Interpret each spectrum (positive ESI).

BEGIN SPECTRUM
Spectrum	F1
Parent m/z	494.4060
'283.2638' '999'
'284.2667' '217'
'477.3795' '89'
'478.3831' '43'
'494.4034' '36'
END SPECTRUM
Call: The ion is C26H56NO7+. Some main peaks are unassigned, so the spectrum may be mixed. Observed at 7.6 min.

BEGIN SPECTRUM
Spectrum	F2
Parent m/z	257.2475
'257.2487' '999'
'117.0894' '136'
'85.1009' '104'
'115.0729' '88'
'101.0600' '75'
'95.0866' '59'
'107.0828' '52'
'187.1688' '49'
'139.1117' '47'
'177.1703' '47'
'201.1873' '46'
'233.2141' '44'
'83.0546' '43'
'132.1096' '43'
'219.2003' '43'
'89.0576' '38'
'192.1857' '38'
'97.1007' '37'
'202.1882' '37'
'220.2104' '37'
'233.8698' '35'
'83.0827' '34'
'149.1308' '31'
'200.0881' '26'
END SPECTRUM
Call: C16H33O2+; most likely C16H32O2 as [M+H]+. No structure assigned. Observed at 7.6 min.

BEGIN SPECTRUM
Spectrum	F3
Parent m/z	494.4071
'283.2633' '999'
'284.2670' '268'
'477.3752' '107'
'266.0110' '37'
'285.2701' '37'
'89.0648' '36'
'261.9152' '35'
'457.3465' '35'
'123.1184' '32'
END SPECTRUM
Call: The ion is C26H56NO7+. Some main peaks are unassigned, so the spectrum may be mixed. Observed at 7.5 min.

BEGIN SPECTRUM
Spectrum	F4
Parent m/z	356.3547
'338.3420' '999' "C22H44NO+ (H2O lost)"
'331.3147' '119'
'339.3503' '103'
'332.3037' '101'
'123.1157' '97' "C9H15+"
'117.0728' '90'
'167.1106' '88'
'321.3047' '81'
'354.3091' '79'
'240.2339' '73'
'156.1441' '70'
'147.0885' '66'
'99.0983' '62'
'171.0432' '62'
'313.3072' '62'
'135.0783' '59'
'86.0979' '57'
'155.1088' '57'
'209.1929' '57'
'221.2257' '57'
'268.2643' '57' "C17H34NO+ (C5H12O lost)"
'337.2314' '57'
'125.1301' '55'
'77.0034' '53'
'198.1877' '53'
'338.2767' '53'
'322.2993' '48'
'111.1167' '46' "C8H15+"
END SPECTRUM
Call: The ion is C22H46NO2+. This scan alone may not settle the call. Confidence 0.94. Observed at 7.1 min.

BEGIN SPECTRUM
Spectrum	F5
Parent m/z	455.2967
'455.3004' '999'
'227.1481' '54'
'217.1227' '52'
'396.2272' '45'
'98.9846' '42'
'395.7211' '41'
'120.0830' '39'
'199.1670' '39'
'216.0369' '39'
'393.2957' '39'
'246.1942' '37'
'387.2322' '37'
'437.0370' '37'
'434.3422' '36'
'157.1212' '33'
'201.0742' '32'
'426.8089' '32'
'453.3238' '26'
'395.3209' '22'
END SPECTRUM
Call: Tentative composition C23H44NaO7+. This ion alone may not settle the call. Observed at 7.4 min.

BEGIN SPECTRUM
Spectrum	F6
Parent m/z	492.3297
'283.2633' '999' "C18H35O2+"
'284.2688' '220'
'239.2338' '175'
'89.0586' '126'
'98.9869' '118'
'166.0894' '113'
'285.2760' '94'
'489.3127' '87'
'123.1145' '85'
'171.1351' '83'
'164.1085' '81'
'188.1051' '79'
'283.3434' '79'
'236.1575' '74'
'81.0688' '72' "C6H9+"
'437.2345' '72'
'102.0693' '70'
'274.9547' '70'
'333.2050' '68' "C20H29O4+"
'387.3072' '68'
'95.0847' '65' "C7H11+"
'82.0737' '61'
'255.2348' '61'
'260.2363' '59' "C18H30N+"
'162.0885' '55'
'177.1128' '55'
'240.2389' '55'
'147.0801' '52' "C10H11O+"
END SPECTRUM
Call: Tentative composition C28H46NO6+. This scan alone may not settle the call. Confidence 0.82. Observed at 7.4 min.

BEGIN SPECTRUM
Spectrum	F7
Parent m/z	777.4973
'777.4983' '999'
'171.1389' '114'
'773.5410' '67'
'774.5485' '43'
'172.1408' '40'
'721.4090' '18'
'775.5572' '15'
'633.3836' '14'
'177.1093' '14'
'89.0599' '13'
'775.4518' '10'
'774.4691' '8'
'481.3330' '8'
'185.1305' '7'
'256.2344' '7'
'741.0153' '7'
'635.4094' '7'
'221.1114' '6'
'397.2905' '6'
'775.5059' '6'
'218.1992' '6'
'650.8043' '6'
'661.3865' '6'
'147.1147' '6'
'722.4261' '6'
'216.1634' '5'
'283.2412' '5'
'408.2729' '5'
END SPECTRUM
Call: Tentative composition C38H74NaO14+. Observed at 7.0 min.

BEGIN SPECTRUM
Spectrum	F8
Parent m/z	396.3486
'132.1011' '999' "C6H14NO2+"
'86.0960' '432' "C5H12N+"
'396.3477' '394' "precursor"
'350.3456' '73'
'378.3431' '54'
'135.1148' '49'
'301.8088' '42'
'348.1895' '42'
'311.2913' '38'
'185.1834' '37'
'121.1001' '34'
'227.1982' '33'
'215.1442' '32'
'247.2468' '32'
'350.3181' '32'
'287.8049' '31'
END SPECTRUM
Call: Tentatively the lipid FA 18:1 amide of leucine (C24H45NO3, [M+H]+). This scan alone may not settle the call. Confidence 0.54. Observed at 7.6 min.

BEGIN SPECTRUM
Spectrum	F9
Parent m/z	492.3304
'283.2632' '999' "C18H35O2+"
'284.2700' '203'
'133.0851' '130'
'239.2344' '108'
'89.0607' '101'
'283.1725' '90'
'255.2376' '85'
'171.1378' '81' "C10H19O2+"
'98.9826' '75'
'375.3406' '75'
'166.0858' '72' "C9H12NO2+"
'285.2581' '72' "C21H33+"
'96.0893' '63'
'310.2743' '59' "C19H36NO2+"
'292.8367' '58'
'358.2111' '56'
'276.1663' '52'
'232.1267' '50'
'418.8391' '46'
'435.3357' '44'
'221.1431' '43'
'456.3051' '43'
'86.0934' '40'
'261.1701' '40'
'371.7334' '40'
'465.2715' '40'
'155.0091' '38'
'457.2777' '38'
END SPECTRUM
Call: Tentative composition C28H46NO6+. This scan alone may not settle the call. Confidence 0.78. Observed at 7.3 min.

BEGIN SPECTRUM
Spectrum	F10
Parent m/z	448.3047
'283.2627' '999' "C18H35O2+"
'284.2697' '174'
'166.0899' '136'
'239.2380' '102'
'188.1038' '83'
'137.1302' '76'
'199.1313' '70' "C11H19O3+"
'85.1037' '62'
'99.1170' '60' "C7H15+"
'288.8104' '60'
'329.6836' '60'
'245.1306' '59' "C19H17+"
'177.1121' '55'
'239.1639' '55' "C14H23O3+"
'255.2289' '55'
'437.7123' '55'
'155.0996' '51'
'444.7685' '51'
'125.1279' '43'
'210.1062' '43'
'289.1689' '43'
'99.1018' '36'
'429.3215' '36'
'267.1779' '34'
'363.0725' '34'
END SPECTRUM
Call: Tentative composition C26H42NO5+. Confidence 0.63. Observed at 7.4 min.

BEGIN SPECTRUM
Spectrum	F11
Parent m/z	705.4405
'705.4378' '999' "precursor"
'563.3036' '991' "C25H48NaO12+"
'547.3124' '580'
'548.3132' '295'
'564.3047' '259'
'447.2187' '251' "C19H36NaO10+"
'375.1977' '141' "C16H32NaO8+"
'89.0606' '137'
'702.4371' '130'
'647.3734' '115'
'331.1701' '114'
'111.0441' '98' "C6H7O2+"
'703.4777' '97'
'475.2455' '86'
'703.4423' '85'
'563.1746' '81'
'527.3334' '76'
'657.3578' '74'
'461.2469' '73'
'287.1494' '71' "C14H23O6+"
'177.1129' '69'
'489.2678' '68' "C22H42NaO10+"
'549.3208' '67' "C25H50NaO11+"
'242.1123' '59'
'701.4362' '59'
'241.0990' '57'
'565.3042' '57'
'230.1157' '54'
END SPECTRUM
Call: C34H66NaO13+; most likely C34H66O13 as [M+Na]+. No structure assigned. This scan alone may not settle the call. Confidence 0.75. Observed at 7.0 min.

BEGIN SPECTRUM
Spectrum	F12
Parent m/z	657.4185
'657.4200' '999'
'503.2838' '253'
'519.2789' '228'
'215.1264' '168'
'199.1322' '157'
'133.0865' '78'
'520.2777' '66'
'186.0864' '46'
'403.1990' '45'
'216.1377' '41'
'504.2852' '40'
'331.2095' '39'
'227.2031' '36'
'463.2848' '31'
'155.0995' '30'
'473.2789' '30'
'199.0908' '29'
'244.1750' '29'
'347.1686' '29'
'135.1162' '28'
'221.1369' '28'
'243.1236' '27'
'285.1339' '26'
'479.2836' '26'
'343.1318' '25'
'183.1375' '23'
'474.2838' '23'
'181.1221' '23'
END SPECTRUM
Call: Fragments with one fitting formula: 135.1162 C10H15+. Formula: undetermined. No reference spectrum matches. Observed at 7.0 min.

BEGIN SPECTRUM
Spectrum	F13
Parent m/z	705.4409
'705.4418' '999' "precursor"
'547.3104' '802' "C25H48NaO11+"
'563.3036' '799' "C25H48NaO12+"
'702.4499' '370'
'447.2191' '226' "C19H36NaO10+"
'564.2997' '183'
'548.3107' '167'
'701.4399' '114'
'241.1003' '86' "C19H13+"
'243.1191' '83' "C10H20NaO5+"
'374.1849' '75'
'703.4279' '73'
'133.0843' '71'
'375.1967' '71'
'647.3861' '71'
'461.2465' '68'
'184.1124' '57'
'331.1758' '53' "C16H27O7+"
'645.4148' '53' "C32H62NaO11+ (C2H4O2 lost)"
'549.3183' '52'
'373.1880' '50'
'527.3430' '49' "C25H51O11+"
'199.1330' '47' "C11H19O3+"
'475.2546' '47'
'345.1467' '46'
'462.2400' '46'
'649.3887' '46'
'165.0917' '45' "C10H13O2+"
END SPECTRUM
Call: C34H66NaO13+; most likely C34H66O13 as [M+Na]+. No structure assigned. Confidence 0.76. Observed at 7.0 min.

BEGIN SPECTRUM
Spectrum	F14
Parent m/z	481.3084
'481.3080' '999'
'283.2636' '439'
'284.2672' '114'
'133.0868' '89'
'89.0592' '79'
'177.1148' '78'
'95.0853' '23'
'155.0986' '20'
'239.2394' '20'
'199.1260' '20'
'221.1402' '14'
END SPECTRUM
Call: Fragments with one fitting formula: 95.0853 C7H11+, 89.0592 C4H9O2+. Often a marker: 89.0592 (polyethylene glycol unit); isomers are possible. Formula: undetermined. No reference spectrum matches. Observed at 7.3 min.

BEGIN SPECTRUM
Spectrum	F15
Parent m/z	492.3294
'283.2643' '999' "C18H35O2+"
'284.2653' '247'
'89.0589' '159'
'133.0845' '107'
'95.0842' '58'
'489.2943' '57'
'144.0765' '47'
'329.2266' '46' "C25H29+"
'239.2376' '43' "C16H31O+"
'481.2600' '43'
'255.2299' '41' "C16H31O2+"
'97.1014' '37'
'285.2577' '37'
'177.1233' '35'
'415.3472' '33'
'188.1011' '31'
END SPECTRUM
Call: Tentative composition C28H46NO6+. This scan alone may not settle the call. Confidence 0.79. Observed at 7.3 min.

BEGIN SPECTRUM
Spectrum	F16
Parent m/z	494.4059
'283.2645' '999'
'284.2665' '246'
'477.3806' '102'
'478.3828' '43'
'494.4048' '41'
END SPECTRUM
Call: The ion is C26H56NO7+. Some main peaks are unassigned, so the spectrum may be mixed. Observed at 7.5 min.

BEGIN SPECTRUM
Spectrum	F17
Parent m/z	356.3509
'338.3398' '999' "C22H44NO+ (H2O lost)"
'83.0860' '139' "C6H11+"
'240.2284' '112'
'142.1188' '105'
'109.1013' '100' "C8H13+"
'331.3045' '93'
'85.1034' '78'
'99.0634' '76'
'321.2913' '76'
'95.0142' '73'
'137.1342' '73'
'203.1833' '73'
'177.1630' '66' "C13H21+"
'98.1023' '63'
'181.1221' '63'
'339.3415' '63'
'166.0902' '61'
'209.1845' '58'
'332.3001' '58'
'90.0559' '56'
'80.0193' '54'
'184.1702' '54' "C11H22NO+"
'245.1878' '51'
'205.1209' '46'
'148.0816' '44'
'340.3495' '44'
'257.2305' '41'
'313.2954' '41'
END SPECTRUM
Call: C22H46NO2+; most likely C22H45NO2 as [M+H]+. No structure assigned. Confidence 0.77. Observed at 7.1 min.

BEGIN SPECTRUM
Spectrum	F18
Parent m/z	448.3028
'283.2626' '999' "C18H35O2+"
'284.2680' '161'
'255.2354' '153'
'98.9848' '143'
'149.0926' '91'
'109.1021' '78'
'297.2629' '78'
'89.0620' '73'
'95.0838' '73'
'239.1511' '70'
'117.0887' '67'
'433.3547' '65'
'377.2136' '60'
'84.0905' '54'
'133.0879' '54'
'245.1554' '54'
'281.1531' '49'
'310.8450' '49'
'353.2177' '47'
'227.1991' '44' "C14H27O2+"
'284.1154' '44'
'446.3211' '44'
'427.0446' '42'
END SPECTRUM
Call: Tentative composition C26H42NO5+. This scan alone may not settle the call. Confidence 0.84. Observed at 7.4 min.

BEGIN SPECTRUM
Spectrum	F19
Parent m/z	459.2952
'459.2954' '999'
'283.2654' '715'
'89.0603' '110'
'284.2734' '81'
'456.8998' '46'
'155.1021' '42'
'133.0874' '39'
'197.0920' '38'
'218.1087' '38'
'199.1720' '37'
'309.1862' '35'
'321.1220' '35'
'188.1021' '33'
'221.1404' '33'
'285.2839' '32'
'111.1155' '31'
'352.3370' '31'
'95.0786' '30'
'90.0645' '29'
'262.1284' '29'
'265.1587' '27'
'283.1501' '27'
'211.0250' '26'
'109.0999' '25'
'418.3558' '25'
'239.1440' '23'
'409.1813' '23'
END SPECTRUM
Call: Tentative composition C28H40N2NaO2+. This ion alone may not settle the call. Observed at 7.4 min.

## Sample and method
Sample origin: Homo sapiens
Acquired on: maXis impact HD
Extract: 90% ethanol-water
Method: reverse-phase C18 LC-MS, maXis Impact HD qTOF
Material: stool (fecal swab)
Title: American Gut Phase 1 - Metabolomics
MassIVE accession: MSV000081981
